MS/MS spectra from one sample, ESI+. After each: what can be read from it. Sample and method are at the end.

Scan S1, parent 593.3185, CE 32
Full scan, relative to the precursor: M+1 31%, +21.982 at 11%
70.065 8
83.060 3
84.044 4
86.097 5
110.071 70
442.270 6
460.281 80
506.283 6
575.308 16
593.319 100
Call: Precursor loses H2O to 575.308. Ranked ion formulas (unconfirmed): C29H45N4O9+, score 0.59; C21H49N6O11S+, score 0.09. The first would be C29H44N4O9 as [M+H]+. If C29H45N4O9+: fragments: 575.308 C29H43N4O8+, 460.281 C25H38N3O5+, 442.270 C25H36N3O4+, 110.071 C5H8N3+, 86.097 C5H12N+, 84.044 C4H6NO+, 83.060 C4H7N2+, 70.065 C4H8N+. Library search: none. Retention time: 7.0 min.

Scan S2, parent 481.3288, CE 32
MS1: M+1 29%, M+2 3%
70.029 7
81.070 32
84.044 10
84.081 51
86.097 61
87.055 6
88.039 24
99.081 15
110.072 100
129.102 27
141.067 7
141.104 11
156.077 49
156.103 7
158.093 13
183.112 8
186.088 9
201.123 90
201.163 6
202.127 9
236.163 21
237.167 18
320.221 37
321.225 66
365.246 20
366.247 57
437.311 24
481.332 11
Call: Best ion formula, uncertain: C26H45N2O6+. A better scan would help confirm this. (p = 0.80). Retention time: 7.0 min.
Assigned peaks: 481.332: C26H45N2O6+ precursor; 320.221: C19H30NO3+; 201.123: C9H17N2O3+; 156.103: C8H14NO2+; 129.102: C6H13N2O+; 99.081: C6H11O+; 88.039: C3H6NO2+; 87.055: C3H7N2O+; 86.097: C5H12N+; 84.081: C5H10N+; 84.044: C4H6NO+; 81.070: C6H9+; 70.029: C3H4NO+

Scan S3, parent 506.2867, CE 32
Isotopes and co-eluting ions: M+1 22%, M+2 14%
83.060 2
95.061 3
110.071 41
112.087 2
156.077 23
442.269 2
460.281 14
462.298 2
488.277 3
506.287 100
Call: Likely formula C26H39N3O7 ([M+H]+, ion C26H40N3O7+). (p = 0.86). Retention time: 7.0 min.
Assigned peaks: 506.287: C26H40N3O7+ precursor; 488.277: C26H38N3O6+; 462.298: C25H40N3O5+; 460.281: C25H38N3O5+; 442.269: C25H36N3O4+; 156.077: C6H10N3O2+; 112.087: C5H10N3+; 110.071: C5H8N3+; 95.061: C5H7N2+; 83.060: C4H7N2+

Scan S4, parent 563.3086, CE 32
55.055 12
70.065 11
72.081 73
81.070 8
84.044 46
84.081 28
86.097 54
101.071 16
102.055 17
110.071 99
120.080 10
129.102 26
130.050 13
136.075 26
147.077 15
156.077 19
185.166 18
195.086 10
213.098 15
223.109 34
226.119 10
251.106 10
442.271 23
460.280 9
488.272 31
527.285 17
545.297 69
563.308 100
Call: Fragments with one fitting formula: 156.077 C6H10N3O2+, 130.050 C5H8NO3+, 110.071 C5H8N3+, 102.055 C4H8NO2+, 101.071 C4H9N2O+, 86.097 C5H12N+, 84.081 C5H10N+, 84.044 C4H6NO+, 81.070 C6H9+, 72.081 C4H10N+, 70.065 C4H8N+, 55.055 C4H7+. Commonly read as 110.071 (histidine immonium), 86.097 (leucine or isoleucine immonium), 84.081 (lysine or pipecolate immonium), though other structures fit. No formula scored well. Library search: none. The spectrum may be mixed. Retention time: 7.0 min.

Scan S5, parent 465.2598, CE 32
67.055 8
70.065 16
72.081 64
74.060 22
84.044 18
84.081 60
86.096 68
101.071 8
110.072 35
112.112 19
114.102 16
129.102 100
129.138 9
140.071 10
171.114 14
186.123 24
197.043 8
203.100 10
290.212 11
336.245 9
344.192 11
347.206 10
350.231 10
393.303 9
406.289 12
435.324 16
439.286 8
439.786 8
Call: Fragments with one fitting formula: 140.071 C7H10NO2+, 129.102 C6H13N2O+, 114.102 C5H12N3+, 112.112 C7H14N+, 101.071 C4H9N2O+, 86.096 C5H12N+, 84.081 C5H10N+, 84.044 C4H6NO+, 74.060 C3H8NO+, 72.081 C4H10N+, 70.065 C4H8N+. Commonly read as 86.096 (leucine or isoleucine immonium), 84.081 (lysine or pipecolate immonium), 84.044 (glutamate or glutamine fragment), though other structures fit. No formula scored well. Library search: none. The spectrum may be mixed. Retention time: 7.0 min.

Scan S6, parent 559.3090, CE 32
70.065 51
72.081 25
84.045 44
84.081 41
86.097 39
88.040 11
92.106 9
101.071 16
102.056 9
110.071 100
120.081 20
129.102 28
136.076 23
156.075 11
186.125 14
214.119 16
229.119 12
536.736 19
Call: Likely formula C24H42N6O9 ([M+H]+, ion C24H43N6O9+). A better scan would help confirm this. (p = 0.90). Retention time: 7.0 min.
Possible structures for C24H42N6O9 [M+H]+ (probability): CC(C)C(NC(=O)C(CCC(=O)O)NC(=O)C(NC(=O)C(NC(=O)C(N)CC(N)=O)C(C)C)C(C)C)C(=O)O (in silico), p=12%; other, p=88%
Assigned peaks: 214.119: C9H16N3O3+; 136.076: C8H10NO+; 129.102: C6H13N2O+; 120.081: C8H10N+; 110.071: C5H8N3+; 102.056: C4H8NO2+; 101.071: C4H9N2O+; 88.040: C3H6NO2+; 86.097: C5H12N+; 84.081: C5H10N+; 84.045: C4H6NO+; 72.081: C4H10N+; 70.065: C4H8N+

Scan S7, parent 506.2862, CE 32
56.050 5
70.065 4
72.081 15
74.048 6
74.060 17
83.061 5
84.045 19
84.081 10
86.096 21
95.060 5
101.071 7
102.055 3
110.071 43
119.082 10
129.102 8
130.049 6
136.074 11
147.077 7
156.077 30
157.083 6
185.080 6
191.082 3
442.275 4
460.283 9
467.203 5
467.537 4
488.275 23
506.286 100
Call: Likely formula C26H39N3O7 ([M+H]+, ion C26H40N3O7+). A better scan would help confirm this. (p = 0.81) The spectrum may be mixed. Retention time: 7.1 min.
Assigned peaks: 506.286: C26H40N3O7+ precursor; 488.275: C26H38N3O6+; 191.082: C10H11N2O2+; 185.080: C9H13O4+; 156.077: C6H10N3O2+; 147.077: C5H11N2O3+; 130.049: C5H8NO3+; 129.102: C6H13N2O+; 119.082: C4H11N2O2+; 110.071: C5H8N3+; 102.055: C4H8NO2+; 101.071: C4H9N2O+; 95.060: C5H7N2+; 86.096: C5H12N+; 84.081: C5H10N+; 84.045: C4H6NO+; 83.061: C4H7N2+; 74.060: C3H8NO+; 72.081: C4H10N+; 70.065: C4H8N+; 56.050: C3H6N+

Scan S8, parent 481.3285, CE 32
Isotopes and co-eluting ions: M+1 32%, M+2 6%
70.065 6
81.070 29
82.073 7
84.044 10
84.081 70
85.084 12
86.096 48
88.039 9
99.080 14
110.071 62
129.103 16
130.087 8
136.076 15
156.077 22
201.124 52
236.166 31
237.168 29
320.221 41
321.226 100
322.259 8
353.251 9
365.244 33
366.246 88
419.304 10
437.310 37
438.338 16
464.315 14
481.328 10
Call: Best ion formula, uncertain: C26H45N2O6+. A better scan would help confirm this. Retention time: 7.1 min.

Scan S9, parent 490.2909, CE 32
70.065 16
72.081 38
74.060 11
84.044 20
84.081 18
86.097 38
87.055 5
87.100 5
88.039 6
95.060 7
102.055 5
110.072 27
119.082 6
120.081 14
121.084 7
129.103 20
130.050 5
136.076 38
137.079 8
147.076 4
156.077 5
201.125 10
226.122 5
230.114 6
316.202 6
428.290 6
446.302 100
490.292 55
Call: Best ion formula, uncertain: C26H40N3O6+. A better scan would help confirm this. (p = 0.79) The spectrum may be mixed. Retention time: 7.1 min.
Assigned peaks: 490.292: C26H40N3O6+ precursor; 446.302: C25H40N3O4+; 428.290: C25H38N3O3+; 316.202: C18H26N3O2+; 230.114: C9H16N3O4+; 156.077: C6H10N3O2+; 147.076: C5H11N2O3+; 136.076: C8H10NO+; 130.050: C5H8NO3+; 129.103: C6H13N2O+; 120.081: C8H10N+; 119.082: C4H11N2O2+; 110.072: C5H8N3+; 102.055: C4H8NO2+; 95.060: C5H7N2+; 88.039: C3H6NO2+; 87.055: C3H7N2O+; 86.097: C5H12N+; 84.081: C5H10N+; 84.044: C4H6NO+; 74.060: C3H8NO+; 72.081: C4H10N+; 70.065: C4H8N+

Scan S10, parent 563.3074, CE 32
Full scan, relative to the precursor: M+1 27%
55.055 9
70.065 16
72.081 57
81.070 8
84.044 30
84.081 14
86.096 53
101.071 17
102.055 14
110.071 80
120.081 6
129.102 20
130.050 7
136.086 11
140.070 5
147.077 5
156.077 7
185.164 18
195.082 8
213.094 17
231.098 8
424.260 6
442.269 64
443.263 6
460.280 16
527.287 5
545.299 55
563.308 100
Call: Best ion formula, uncertain: C28H43N4O8+. (p = 0.59). Retention time: 7.1 min.
Assigned peaks: 563.308: C28H43N4O8+ precursor; 545.299: C28H41N4O7+; 527.287: C28H39N4O6+; 460.280: C25H38N3O5+; 442.269: C25H36N3O4+; 424.260: C25H34N3O3+; 231.098: C9H15N2O5+; 185.164: C10H21N2O+; 156.077: C6H10N3O2+; 147.077: C5H11N2O3+; 140.070: C7H10NO2+; 136.086: C7H10N3+; 130.050: C5H8NO3+; 129.102: C6H13N2O+; 120.081: C8H10N+; 110.071: C5H8N3+; 102.055: C4H8NO2+; 101.071: C4H9N2O+; 86.096: C5H12N+; 84.081: C5H10N+; 84.044: C4H6NO+; 81.070: C6H9+; 72.081: C4H10N+; 70.065: C4H8N+; 55.055: C4H7+

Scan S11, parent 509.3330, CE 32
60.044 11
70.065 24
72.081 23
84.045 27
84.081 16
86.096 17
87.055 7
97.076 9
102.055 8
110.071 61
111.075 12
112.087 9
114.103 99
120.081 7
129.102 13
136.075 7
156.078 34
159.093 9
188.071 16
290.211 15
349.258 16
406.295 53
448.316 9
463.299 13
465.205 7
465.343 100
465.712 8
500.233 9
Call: Precursor loses CO2 to 465.343. Fragments with one fitting formula: 120.081 C8H10N+, 114.103 C5H12N3+, 112.087 C5H10N3+, 110.071 C5H8N3+, 102.055 C4H8NO2+, 97.076 C5H9N2+, 87.055 C3H7N2O+, 86.096 C5H12N+, 84.081 C5H10N+, 84.045 C4H6NO+, 72.081 C4H10N+, 70.065 C4H8N+, 60.044 C2H6NO+. Commonly read as 110.071 (histidine immonium), 86.096 (leucine or isoleucine immonium), 84.081 (lysine or pipecolate immonium), though other structures fit. Ranked ion formulas (unconfirmed): C26H45N4O6+, score 0.43. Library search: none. The spectrum may be mixed. Retention time: 7.1 min.

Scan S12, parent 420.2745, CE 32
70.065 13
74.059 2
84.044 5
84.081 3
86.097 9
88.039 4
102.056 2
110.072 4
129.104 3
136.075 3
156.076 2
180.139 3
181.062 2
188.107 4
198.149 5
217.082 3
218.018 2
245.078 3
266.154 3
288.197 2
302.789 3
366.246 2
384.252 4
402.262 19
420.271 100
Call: Fragments with one fitting formula: 88.039 C3H6NO2+, 86.097 C5H12N+, 84.081 C5H10N+, 84.044 C4H6NO+, 70.065 C4H8N+. Commonly read as 86.097 (leucine or isoleucine immonium), 84.081 (lysine or pipecolate immonium), 84.044 (glutamate or glutamine fragment), though other structures fit. No formula scored well. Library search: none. The spectrum may be mixed. Retention time: 7.1 min.

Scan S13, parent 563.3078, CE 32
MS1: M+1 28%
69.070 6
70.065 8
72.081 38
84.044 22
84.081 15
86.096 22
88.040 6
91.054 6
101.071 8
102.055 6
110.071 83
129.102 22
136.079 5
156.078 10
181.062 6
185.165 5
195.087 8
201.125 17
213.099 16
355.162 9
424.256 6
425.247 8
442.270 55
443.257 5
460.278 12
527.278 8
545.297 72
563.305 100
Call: Best ion formula, uncertain: C28H43N4O8+. (p = 0.59). Retention time: 7.1 min.
Assigned peaks: 563.305: C28H43N4O8+ precursor; 545.297: C28H41N4O7+; 460.278: C22H40N2O8+•; 442.270: C25H36N3O4+; 355.162: C15H23N4O6+; 213.099: C10H15NO4+•; 201.125: C12H15N3+•; 195.087: C7H15O6+; 185.165: C10H21N2O+; 181.062: C8H9N2O3+; 156.078: C6H10N3O2+; 129.102: C6H13N2O+; 110.071: C5H8N3+; 102.055: C4H8NO2+; 101.071: C4H9N2O+; 91.054: C7H7+; 88.040: C3H6NO2+; 86.096: C5H12N+; 84.081: C5H10N+; 84.044: C4H6NO+; 72.081: C4H10N+; 70.065: C4H8N+; 69.070: C5H9+

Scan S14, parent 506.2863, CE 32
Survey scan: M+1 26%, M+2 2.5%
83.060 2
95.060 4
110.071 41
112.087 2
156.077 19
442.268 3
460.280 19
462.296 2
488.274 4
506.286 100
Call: Likely formula C26H39N3O7 ([M+H]+, ion C26H40N3O7+). (p = 0.86). Retention time: 7.1 min.
Assigned peaks: 506.286: C26H40N3O7+ precursor; 462.296: C25H40N3O5+; 460.280: C25H38N3O5+; 156.077: C6H10N3O2+; 112.087: C5H10N3+; 110.071: C5H8N3+; 95.060: C5H7N2+; 83.060: C4H7N2+

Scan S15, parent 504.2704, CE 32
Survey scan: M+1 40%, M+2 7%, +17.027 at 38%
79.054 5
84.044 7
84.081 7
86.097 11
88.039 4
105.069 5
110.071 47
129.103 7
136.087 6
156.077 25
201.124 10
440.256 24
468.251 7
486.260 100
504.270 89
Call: Likely formula C26H37N3O7 ([M+H]+, ion C26H38N3O7+). (p = 0.74). Retention time: 7.2 min.
Assigned peaks: 504.270: C26H38N3O7+ precursor; 486.260: C26H36N3O6+; 468.251: C26H34N3O5+; 440.256: C25H34N3O4+; 201.124: C9H17N2O3+; 156.077: C6H10N3O2+; 136.087: C7H10N3+; 129.103: C6H13N2O+; 110.071: C5H8N3+; 105.069: C8H9+; 88.039: C3H6NO2+; 86.097: C5H12N+; 84.081: C5H10N+; 84.044: C4H6NO+; 79.054: C6H7+

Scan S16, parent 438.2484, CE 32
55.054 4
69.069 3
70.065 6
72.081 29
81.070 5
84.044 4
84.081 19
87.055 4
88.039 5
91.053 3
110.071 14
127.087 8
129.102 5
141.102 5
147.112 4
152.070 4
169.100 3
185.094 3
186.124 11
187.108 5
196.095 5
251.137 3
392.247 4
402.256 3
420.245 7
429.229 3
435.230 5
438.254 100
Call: Fragments with one fitting formula: 152.070 C8H10NO2+, 147.112 C6H15N2O2+, 141.102 C7H13N2O+, 129.102 C6H13N2O+, 110.071 C5H8N3+, 87.055 C3H7N2O+, 84.081 C5H10N+, 81.070 C6H9+, 72.081 C4H10N+, 70.065 C4H8N+, 69.069 C5H9+, 55.054 C4H7+. Commonly read as 110.071 (histidine immonium), 84.081 (lysine or pipecolate immonium), 70.065 (proline immonium), though other structures fit. No formula scored well. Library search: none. The spectrum may be mixed. Retention time: 7.2 min.

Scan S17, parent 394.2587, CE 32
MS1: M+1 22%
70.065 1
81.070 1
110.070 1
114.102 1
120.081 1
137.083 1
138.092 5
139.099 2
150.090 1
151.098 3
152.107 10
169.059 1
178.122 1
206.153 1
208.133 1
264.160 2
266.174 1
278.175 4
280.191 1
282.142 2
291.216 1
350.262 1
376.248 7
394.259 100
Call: Best ion formula, uncertain: C22H36NO5+. A better scan would help confirm this. (p = 0.70). Retention time: 7.2 min.
Assigned peaks: 394.259: C22H36NO5+ precursor; 376.248: C22H34NO4+; 291.216: C15H31O5+; 280.191: C16H26NO3+; 278.175: C16H24NO3+; 264.160: C15H22NO3+; 208.133: C12H18NO2+; 178.122: C11H16NO+; 152.107: C9H14NO+; 151.098: C9H13NO+•; 138.092: C8H12NO+; 137.083: C8H11NO+•; 120.081: C8H10N+; 81.070: C6H9+; 70.065: C4H8N+

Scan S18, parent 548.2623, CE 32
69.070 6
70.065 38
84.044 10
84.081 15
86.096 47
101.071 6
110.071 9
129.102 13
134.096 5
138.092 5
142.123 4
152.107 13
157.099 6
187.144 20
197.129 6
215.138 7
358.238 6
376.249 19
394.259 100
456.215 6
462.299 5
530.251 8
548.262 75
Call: Fragments with one fitting formula: 152.107 C9H14NO+, 134.096 C9H12N+, 129.102 C6H13N2O+, 110.071 C5H8N3+, 101.071 C4H9N2O+, 86.096 C5H12N+, 84.081 C5H10N+, 84.044 C4H6NO+, 70.065 C4H8N+, 69.070 C5H9+. Commonly read as 86.096 (leucine or isoleucine immonium), 84.081 (lysine or pipecolate immonium), 70.065 (proline immonium), though other structures fit. No formula scored well. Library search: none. The spectrum may be mixed. Retention time: 7.2 min.

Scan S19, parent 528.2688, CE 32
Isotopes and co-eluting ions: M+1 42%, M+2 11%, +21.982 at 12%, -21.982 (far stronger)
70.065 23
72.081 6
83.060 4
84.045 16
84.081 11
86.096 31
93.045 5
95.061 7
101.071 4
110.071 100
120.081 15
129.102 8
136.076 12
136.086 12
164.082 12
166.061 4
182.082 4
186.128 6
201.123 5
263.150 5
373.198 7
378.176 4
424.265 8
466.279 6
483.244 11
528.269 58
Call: Likely formula C26H39N3O7 ([M+Na]+, ion C26H39N3NaO7+). Another ion of the same compound would help confirm this. (p = 0.75). Retention time: 7.2 min.
Assigned peaks: 528.269: C26H39N3NaO7+ precursor; 263.150: C12H23O6+; 201.123: C9H17N2O3+; 186.128: C13H16N+; 182.082: C9H12NO3+; 166.061: C7H8N3O2+; 164.082: C8H10N3O+; 136.076: C8H10NO+; 129.102: C6H13N2O+; 120.081: C8H10N+; 110.071: C5H8N3+; 101.071: C4H9N2O+; 95.061: C5H7N2+; 93.045: C5H5N2+; 86.096: C5H12N+; 84.081: C5H10N+; 84.045: C4H6NO+; 83.060: C4H7N2+; 72.081: C4H10N+; 70.065: C4H8N+

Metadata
Organism or sample type: Homo sapiens
Mass spectrometer: Thermo Q Exactive HF-X Orbitrap
Preparation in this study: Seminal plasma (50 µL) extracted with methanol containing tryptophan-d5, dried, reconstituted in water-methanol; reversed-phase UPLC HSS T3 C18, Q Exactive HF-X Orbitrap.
Material: seminal plasma
Birth outcome: Not-live birth
Clinical group: normal semen quality
Run details: seminal quality: NSQ
Study: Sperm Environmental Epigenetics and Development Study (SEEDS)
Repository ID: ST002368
